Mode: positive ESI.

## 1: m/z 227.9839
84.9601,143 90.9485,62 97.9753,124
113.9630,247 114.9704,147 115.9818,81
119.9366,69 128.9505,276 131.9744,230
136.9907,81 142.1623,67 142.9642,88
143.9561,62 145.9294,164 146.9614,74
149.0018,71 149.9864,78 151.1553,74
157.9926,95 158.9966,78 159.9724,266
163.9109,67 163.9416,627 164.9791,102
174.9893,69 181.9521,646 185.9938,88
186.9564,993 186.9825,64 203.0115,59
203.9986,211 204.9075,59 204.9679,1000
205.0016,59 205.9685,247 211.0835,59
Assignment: Reads as inorganic or metal-containing ion. Confidence 0.80. RT = 14.0 min

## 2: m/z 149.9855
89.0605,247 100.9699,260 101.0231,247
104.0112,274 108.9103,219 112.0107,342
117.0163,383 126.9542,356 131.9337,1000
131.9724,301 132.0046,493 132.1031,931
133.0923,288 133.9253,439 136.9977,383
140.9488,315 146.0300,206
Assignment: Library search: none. Formula: undetermined. RT = 14.0 min

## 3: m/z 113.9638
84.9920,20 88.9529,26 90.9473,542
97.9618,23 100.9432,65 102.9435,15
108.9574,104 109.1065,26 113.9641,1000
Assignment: Reads as inorganic or metal-containing ion. Confidence 0.80. RT = 14.0 min

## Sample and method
Organism: Mus musculus
Instrument: maXis
Title: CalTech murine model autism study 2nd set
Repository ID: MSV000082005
